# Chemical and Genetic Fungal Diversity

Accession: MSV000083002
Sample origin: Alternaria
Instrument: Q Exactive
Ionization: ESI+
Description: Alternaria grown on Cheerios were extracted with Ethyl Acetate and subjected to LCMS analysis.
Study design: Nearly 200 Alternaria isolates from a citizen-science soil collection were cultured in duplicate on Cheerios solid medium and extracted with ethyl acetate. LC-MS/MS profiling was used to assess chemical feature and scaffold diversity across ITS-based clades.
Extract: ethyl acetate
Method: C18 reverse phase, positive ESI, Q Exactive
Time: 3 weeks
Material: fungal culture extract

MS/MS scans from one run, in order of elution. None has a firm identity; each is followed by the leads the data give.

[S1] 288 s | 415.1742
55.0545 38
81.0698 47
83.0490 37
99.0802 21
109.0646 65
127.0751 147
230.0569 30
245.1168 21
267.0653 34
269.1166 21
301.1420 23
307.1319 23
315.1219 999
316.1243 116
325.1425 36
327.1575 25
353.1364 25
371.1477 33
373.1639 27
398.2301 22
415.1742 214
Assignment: C23H27O7+; most likely C23H26O7 as [M+H]+. No structure assigned.
Annotated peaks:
81.0698 = C6H9+
109.0646 = C7H9O+
127.0751 = C7H11O2+
315.1219 = C18H19O5+
415.1742 = C23H27O7+ (precursor)

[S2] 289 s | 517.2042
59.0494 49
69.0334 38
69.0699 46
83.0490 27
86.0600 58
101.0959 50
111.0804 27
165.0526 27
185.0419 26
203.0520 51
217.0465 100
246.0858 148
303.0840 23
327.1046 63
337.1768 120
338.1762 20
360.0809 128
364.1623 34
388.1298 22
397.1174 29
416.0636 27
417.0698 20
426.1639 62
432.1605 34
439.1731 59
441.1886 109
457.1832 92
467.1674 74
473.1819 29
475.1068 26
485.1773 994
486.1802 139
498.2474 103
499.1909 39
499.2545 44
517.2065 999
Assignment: Tentative composition C25H34NaO10+.
Annotated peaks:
59.0494 = C3H7O+
69.0699 = C5H9+
101.0959 = C6H13O+
203.0520 = C6H12NaO6+
217.0465 = C10H10NaO4+
246.0858 = C12H15NaO4+•
327.1046 = C13H20NaO8+
337.1768 = C20H26NaO3+
360.0809 = C16H17NaO8+•
457.1832 = C23H30NaO8+ (loss of C2H4O2)
485.1773 = C24H30NaO9+ (loss of CH4O)
517.2065 = C25H34NaO10+ (precursor)

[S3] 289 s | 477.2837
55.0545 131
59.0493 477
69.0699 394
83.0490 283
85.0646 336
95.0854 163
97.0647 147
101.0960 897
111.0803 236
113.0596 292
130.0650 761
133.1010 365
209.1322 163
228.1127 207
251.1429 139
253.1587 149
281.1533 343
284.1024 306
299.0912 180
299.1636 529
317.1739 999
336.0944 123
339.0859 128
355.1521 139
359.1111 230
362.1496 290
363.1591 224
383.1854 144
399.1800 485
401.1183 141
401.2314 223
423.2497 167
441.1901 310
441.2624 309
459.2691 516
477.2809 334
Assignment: Tentative composition C27H41O7+.
Annotated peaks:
55.0545 = C4H7+
59.0493 = C3H7O+
69.0699 = C5H9+
83.0490 = C5H7O+
85.0646 = C5H9O+
95.0854 = C7H11+
97.0647 = C6H9O+
101.0960 = C6H13O+
111.0803 = C7H11O+
113.0596 = C6H9O2+
133.1010 = C10H13+
209.1322 = C16H17+
251.1429 = C18H19O+
253.1587 = C18H21O+
299.1636 = C19H23O3+
317.1739 = C19H25O4+
401.2314 = C24H33O5+ (loss of C3H8O2)
441.2624 = C27H37O5+ (loss of 2 H2O)
477.2809 = C27H41O7+ (precursor)
